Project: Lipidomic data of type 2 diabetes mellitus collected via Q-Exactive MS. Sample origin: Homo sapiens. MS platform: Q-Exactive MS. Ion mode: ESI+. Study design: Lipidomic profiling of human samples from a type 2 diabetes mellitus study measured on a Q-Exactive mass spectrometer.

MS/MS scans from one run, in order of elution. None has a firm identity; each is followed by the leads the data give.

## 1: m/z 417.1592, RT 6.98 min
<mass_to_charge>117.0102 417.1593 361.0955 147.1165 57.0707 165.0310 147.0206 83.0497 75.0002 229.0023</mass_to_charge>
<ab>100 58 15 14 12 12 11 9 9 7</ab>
Tentatively CC(C)(C)c1ccc(OP2OCC3(COP(O)OC3)CO2)c(C(C)(C)C)c1 or a related isomer (C19H30O6P2, [M+H]+).
Fragment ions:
- 57.0707: C4H9+
- 83.0497: C5H7O+
- 147.0206: C5H8O3P+
- 147.1165: C11H15+
- 417.1593: C19H31O6P2+ precursor
Structure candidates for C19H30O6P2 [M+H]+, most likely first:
- 0.42 CC(C)(C)c1ccc(OP2OCC3(COP(O)OC3)CO2)c(C(C)(C)C)c1
- 0.03 CCCCOP1OCC2(CO1)COP(Oc1ccc(C(C)(C)C)cc1)OC2 (in silico)
- 0.55 other

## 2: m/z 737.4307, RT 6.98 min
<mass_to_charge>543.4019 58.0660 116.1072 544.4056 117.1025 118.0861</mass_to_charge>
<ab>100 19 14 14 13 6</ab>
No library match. Formula: undetermined. Small ions: 118.0861 C5H12NO2+, 117.1025 C5H13N2O+, 116.1072 C6H14NO+.

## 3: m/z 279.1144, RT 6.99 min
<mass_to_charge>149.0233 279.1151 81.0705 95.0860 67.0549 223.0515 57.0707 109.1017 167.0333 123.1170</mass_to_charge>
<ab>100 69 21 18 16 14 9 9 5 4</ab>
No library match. Ranked ion formulas (unconfirmed): C15H20O3P+ (70% of fragment height). Mass differences fit C4H8 to 223.0515. Small ions: 109.1017 C8H13+, 95.0860 C7H11+, 81.0705 C6H9+, 67.0549 C5H7+.

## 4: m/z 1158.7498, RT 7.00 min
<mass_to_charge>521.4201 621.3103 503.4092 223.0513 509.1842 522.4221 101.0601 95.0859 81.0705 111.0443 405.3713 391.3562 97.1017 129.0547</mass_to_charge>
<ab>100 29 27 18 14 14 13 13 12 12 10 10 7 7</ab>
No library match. Formula: undetermined. Small ions: 129.0547 C6H9O3+, 111.0443 C6H7O2+, 101.0601 C5H9O2+, 97.1017 C7H13+, 95.0859 C7H11+, 81.0705 C6H9+.

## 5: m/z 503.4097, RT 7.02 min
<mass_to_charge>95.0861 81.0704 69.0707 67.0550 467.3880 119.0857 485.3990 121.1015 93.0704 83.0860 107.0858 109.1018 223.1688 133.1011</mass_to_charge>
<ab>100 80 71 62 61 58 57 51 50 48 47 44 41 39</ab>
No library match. Formula: undetermined. Small ions: 133.1011 C10H13+, 121.1015 C9H13+, 119.0857 C9H11+, 109.1018 C8H13+, 107.0858 C8H11+, 95.0861 C7H11+, 93.0704 C7H9+, 83.0860 C6H11+, 81.0704 C6H9+.

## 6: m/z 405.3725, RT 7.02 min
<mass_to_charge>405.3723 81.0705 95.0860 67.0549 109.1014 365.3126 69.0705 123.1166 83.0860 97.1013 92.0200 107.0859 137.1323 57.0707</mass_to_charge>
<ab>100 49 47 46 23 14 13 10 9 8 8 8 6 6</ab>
Likely formula C27H48O2 ([M+H]+, ion C27H49O2+).
Fragment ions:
- 57.0707: C4H9+
- 67.0549: C5H7+
- 69.0705: C5H9+
- 81.0705: C6H9+
- 83.0860: C6H11+
- 95.0860: C7H11+
- 97.1013: C7H13+
- 107.0859: C8H11+
- 109.1014: C8H13+
- 123.1166: C9H15+
- 137.1323: C10H17+
- 405.3723: C27H49O2+ precursor

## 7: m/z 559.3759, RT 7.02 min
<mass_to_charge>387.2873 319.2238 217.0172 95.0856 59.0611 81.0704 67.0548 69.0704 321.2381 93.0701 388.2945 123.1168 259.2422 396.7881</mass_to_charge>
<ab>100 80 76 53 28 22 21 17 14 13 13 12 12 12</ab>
Best ion formula, uncertain: C32H56KO5+. Another ion of the same compound would help confirm this.

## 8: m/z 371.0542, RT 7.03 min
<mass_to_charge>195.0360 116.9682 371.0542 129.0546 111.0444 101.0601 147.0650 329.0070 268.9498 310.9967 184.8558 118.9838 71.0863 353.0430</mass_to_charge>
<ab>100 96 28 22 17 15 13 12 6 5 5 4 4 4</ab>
Likely metal adduct ion.

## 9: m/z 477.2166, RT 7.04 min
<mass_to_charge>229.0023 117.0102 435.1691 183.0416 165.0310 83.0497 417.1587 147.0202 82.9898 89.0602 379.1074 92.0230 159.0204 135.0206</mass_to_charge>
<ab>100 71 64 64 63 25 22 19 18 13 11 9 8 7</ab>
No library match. Formula: undetermined. Small ions: 89.0602 C4H9O2+, 83.0497 C5H7O+.

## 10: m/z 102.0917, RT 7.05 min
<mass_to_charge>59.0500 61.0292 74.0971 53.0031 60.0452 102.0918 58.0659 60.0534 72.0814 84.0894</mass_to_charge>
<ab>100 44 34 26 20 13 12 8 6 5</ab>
Best ion formula, uncertain: C5H12NO+. May be an in-source fragment.
Fragment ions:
- 58.0659: C3H8N+
- 59.0500: C3H7O+
- 60.0452: C2H6NO+
- 72.0814: C4H10N+
- 74.0971: C4H12N+
- 102.0918: C5H12NO+ precursor

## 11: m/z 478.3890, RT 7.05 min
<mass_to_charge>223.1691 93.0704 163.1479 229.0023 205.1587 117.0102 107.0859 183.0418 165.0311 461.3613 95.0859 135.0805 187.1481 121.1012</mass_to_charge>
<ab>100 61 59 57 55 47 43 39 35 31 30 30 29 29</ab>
Best ion formula, uncertain: C29H52NO4+.
Fragment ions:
- 93.0704: C7H9+
- 95.0859: C7H11+
- 107.0859: C8H11+
- 121.1012: C9H13+
- 135.0805: C9H11O+
- 163.1479: C12H19+
- 187.1481: C14H19+
- 205.1587: C14H21O+
- 223.1691: C14H23O2+

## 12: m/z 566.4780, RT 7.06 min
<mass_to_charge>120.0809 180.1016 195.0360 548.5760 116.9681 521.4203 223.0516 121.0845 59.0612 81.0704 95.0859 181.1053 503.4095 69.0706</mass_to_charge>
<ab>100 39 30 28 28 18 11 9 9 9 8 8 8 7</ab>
Best ion formula, uncertain: C34H64NO5+. A better scan would help confirm this.
Fragment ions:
- 69.0706: C5H9+
- 81.0704: C6H9+
- 95.0859: C7H11+
- 180.1016: C10H14NO2+
- 503.4095: C32H55O4+
- 521.4203: C32H57O5+

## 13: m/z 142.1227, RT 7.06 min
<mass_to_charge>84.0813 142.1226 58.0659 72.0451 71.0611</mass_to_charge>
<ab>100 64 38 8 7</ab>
Likely formula C8H15NO ([M+H]+, ion C8H16NO+).
Fragment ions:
- 58.0659: C3H8N+
- 72.0451: C3H6NO+
- 84.0813: C5H10N+
- 142.1226: C8H16NO+ precursor

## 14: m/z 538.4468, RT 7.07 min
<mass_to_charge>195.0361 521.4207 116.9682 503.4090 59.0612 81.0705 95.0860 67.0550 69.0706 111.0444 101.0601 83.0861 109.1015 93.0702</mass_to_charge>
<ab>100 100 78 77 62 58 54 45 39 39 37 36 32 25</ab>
Best ion formula, uncertain: C32H60NO5+. A better scan would help confirm this.
Fragment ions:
- 67.0550: C5H7+
- 69.0706: C5H9+
- 81.0705: C6H9+
- 83.0861: C6H11+
- 93.0702: C7H9+
- 95.0860: C7H11+
- 101.0601: C5H9O2+
- 109.1015: C8H13+
- 111.0444: C6H7O2+
- 521.4207: C32H57O5+

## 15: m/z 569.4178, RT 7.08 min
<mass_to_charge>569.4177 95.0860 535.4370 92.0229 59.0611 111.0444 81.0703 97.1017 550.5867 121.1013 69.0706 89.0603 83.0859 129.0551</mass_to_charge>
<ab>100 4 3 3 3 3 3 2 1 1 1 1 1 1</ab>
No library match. Formula: undetermined. Small ions: 129.0551 C6H9O3+, 121.1013 C9H13+, 111.0444 C6H7O2+, 97.1017 C7H13+, 95.0860 C7H11+, 89.0603 C4H9O2+, 83.0859 C6H11+, 81.0703 C6H9+, 69.0706 C5H9+, 59.0611 C2H7N2+. Commonly read as 89.0603 (polyethylene glycol unit), though other structures fit.

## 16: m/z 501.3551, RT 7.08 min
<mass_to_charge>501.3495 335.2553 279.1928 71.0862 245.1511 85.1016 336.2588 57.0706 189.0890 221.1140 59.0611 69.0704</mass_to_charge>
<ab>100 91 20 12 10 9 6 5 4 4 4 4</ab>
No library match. Formula: undetermined. Small ions: 85.1016 C6H13+, 71.0862 C5H11+.

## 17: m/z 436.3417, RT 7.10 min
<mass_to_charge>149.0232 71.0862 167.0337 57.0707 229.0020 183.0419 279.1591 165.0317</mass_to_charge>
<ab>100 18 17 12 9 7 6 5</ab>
Likely formula C26H42O4 ([M+NH4]+, ion C26H46NO4+).
Fragment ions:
- 57.0707: C4H9+
- 71.0862: C5H11+
- 149.0232: C8H5O3+
- 167.0337: C8H7O4+
- 279.1591: C16H23O4+
Structure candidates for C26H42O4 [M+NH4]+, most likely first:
- 0.11 Dinonyl phthalate, CCCCCCCCCOC(=O)c1ccccc1C(=O)OCCCCCCCCC
- 0.05 Octyl decyl phthalate, CCCCCCCCCCOC(=O)c1ccccc1C(=O)OCCCCCCCC
- 0.04 1-O-heptyl 2-O-undecyl benzene-1,2-dicarboxylate, CCCCCCCCCCCOC(=O)c1ccccc1C(=O)OCCCCCCC
- 0.03 bis(2-ethylheptyl) benzene-1,2-dicarboxylate, CCCCCC(CC)COC(=O)c1ccccc1C(=O)OCC(CC)CCCCC
- 0.77 other

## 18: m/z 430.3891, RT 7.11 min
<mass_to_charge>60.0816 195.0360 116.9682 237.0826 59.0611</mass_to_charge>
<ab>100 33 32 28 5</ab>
Best ion formula, uncertain: C25H52NO4+.
Fragment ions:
- 60.0816: C3H10N+

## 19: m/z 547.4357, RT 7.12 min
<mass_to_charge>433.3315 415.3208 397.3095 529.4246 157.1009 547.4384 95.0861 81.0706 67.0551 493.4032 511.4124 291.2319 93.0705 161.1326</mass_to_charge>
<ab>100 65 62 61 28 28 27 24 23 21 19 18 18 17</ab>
Best ion formula, uncertain: C34H59O5+.
Fragment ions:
- 67.0551: C5H7+
- 81.0706: C6H9+
- 93.0705: C7H9+
- 95.0861: C7H11+
- 157.1009: C12H13+
- 161.1326: C12H17+
- 291.2319: C19H31O2+
- 415.3208: C27H43O3+
- 433.3315: C27H45O4+
- 547.4384: C34H59O5+ precursor

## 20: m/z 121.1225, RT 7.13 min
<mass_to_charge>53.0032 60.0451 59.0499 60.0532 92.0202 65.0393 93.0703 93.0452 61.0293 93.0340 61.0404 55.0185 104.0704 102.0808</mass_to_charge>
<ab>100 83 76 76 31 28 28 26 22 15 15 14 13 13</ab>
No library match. Formula: undetermined.

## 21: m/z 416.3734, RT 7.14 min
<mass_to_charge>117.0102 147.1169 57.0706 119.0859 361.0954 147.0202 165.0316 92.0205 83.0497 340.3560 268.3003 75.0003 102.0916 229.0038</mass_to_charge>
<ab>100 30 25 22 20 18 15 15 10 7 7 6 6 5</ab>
Best ion formula, uncertain: C24H50NO4+. A better scan would help confirm this. Some main peaks are unassigned, so the spectrum may be mixed.

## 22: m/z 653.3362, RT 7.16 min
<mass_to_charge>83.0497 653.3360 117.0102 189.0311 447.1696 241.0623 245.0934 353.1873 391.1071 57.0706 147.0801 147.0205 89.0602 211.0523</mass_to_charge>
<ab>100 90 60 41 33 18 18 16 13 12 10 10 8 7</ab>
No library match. Formula: undetermined. Small ions: 89.0602 C4H9O2+, 83.0497 C5H7O+.

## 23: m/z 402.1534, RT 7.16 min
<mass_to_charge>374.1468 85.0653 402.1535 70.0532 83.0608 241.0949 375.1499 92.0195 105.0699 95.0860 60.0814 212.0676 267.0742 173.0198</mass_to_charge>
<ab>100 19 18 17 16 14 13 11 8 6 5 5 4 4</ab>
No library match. Ranked ion formulas (unconfirmed): C15H22ClN9NaO+ (85% of fragment height). Small ions: 105.0699 C8H9+, 95.0860 C7H11+, 85.0653 C5H9O+, 83.0608 C4H7N2+, 60.0814 C3H10N+.

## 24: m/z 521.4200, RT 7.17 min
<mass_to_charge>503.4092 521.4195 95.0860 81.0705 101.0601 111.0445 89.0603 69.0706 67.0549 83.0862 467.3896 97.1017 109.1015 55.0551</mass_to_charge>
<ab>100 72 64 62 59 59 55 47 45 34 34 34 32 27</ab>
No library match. Formula: undetermined. Mass differences fit 3 H2O to 467.3896. Small ions: 111.0445 C6H7O2+, 109.1015 C8H13+, 101.0601 C5H9O2+, 97.1017 C7H13+, 95.0860 C7H11+, 89.0603 C4H9O2+, 83.0862 C6H11+, 81.0705 C6H9+, 69.0706 C5H9+, 67.0549 C5H7+. Commonly read as 89.0603 (polyethylene glycol unit), though other structures fit.

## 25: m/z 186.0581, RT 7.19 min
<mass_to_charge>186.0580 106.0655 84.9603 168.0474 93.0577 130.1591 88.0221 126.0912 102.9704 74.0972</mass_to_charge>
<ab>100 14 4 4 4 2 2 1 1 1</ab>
Best ion formula, uncertain: C8H12NO2S+.
Fragment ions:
- 88.0221: C3H6NS+
- 93.0577: C6H7N+•
- 106.0655: C7H8N+
- 126.0912: C7H12NO+
- 168.0474: C8H10NOS+
- 186.0580: C8H12NO2S+ precursor

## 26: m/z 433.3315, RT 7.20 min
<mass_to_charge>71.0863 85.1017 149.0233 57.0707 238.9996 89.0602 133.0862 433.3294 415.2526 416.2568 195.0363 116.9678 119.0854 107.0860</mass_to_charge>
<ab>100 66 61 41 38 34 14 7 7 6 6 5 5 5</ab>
Likely formula C27H44O4 ([M+H]+, ion C27H45O4+).
Fragment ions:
- 57.0707: C4H9+
- 71.0863: C5H11+
- 85.1017: C6H13+
- 107.0860: C8H11+
- 119.0854: C9H11+
- 149.0233: C8H5O3+
- 433.3294: C27H45O4+ precursor
Structure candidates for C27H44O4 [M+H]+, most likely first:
- 0.14 CC(C)CCCCCCCOC(=O)c1ccccc1C(=O)OCCCCCCC(C)C
- 0.09 2-O-decyl 1-O-nonyl benzene-1,2-dicarboxylate, CCCCCCCCCCOC(=O)c1ccccc1C(=O)OCCCCCCCCC
- 0.77 other

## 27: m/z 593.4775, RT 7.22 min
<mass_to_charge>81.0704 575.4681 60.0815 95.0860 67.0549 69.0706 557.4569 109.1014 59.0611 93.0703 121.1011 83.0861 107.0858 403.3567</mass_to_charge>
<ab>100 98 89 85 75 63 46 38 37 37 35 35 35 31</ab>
Best ion formula, uncertain: C36H65O6+.
Fragment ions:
- 67.0549: C5H7+
- 69.0706: C5H9+
- 81.0704: C6H9+
- 83.0861: C6H11+
- 93.0703: C7H9+
- 95.0860: C7H11+
- 107.0858: C8H11+
- 109.1014: C8H13+
- 121.1011: C9H13+
- 557.4569: C36H61O4+
- 575.4681: C36H63O5+

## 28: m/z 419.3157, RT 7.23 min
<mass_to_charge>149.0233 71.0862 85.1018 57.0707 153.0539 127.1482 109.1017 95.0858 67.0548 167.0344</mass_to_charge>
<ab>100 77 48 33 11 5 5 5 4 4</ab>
Likely formula C26H42O4 ([M+H]+, ion C26H43O4+).
Fragment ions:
- 57.0707: C4H9+
- 67.0548: C5H7+
- 71.0862: C5H11+
- 85.1018: C6H13+
- 95.0858: C7H11+
- 109.1017: C8H13+
- 127.1482: C9H19+
- 149.0233: C8H5O3+
- 167.0344: C8H7O4+
Structure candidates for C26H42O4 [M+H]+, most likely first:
- 0.30 Diisononyl phthalate, CC(C)CCCCCCOC(=O)c1ccccc1C(=O)OCCCCCCC(C)C
- 0.05 Bis(3,5,5-trimethylhexyl) phthalate, CC(CCOC(=O)c1ccccc1C(=O)OCCC(C)CC(C)(C)C)CC(C)(C)C
- 0.03 bis(2,4-dimethylheptyl) benzene-1,2-dicarboxylate, CCCC(C)CC(C)COC(=O)c1ccccc1C(=O)OCC(C)CC(C)CCC
- 0.62 other

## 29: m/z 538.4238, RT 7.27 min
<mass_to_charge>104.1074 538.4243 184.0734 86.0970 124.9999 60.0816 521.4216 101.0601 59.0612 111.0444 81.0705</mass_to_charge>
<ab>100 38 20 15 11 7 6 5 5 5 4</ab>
Likely formula C28H60NO6P ([M+H]+, ion C28H61NO6P+).
Fragment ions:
- 60.0816: C3H10N+
- 81.0705: C6H9+
- 86.0970: C5H12N+
- 101.0601: C5H9O2+
- 104.1074: C5H14NO+
- 111.0444: C6H7O2+
- 124.9999: C2H6O4P+
- 184.0734: C5H15NO4P+
- 538.4243: C28H61NO6P+ precursor
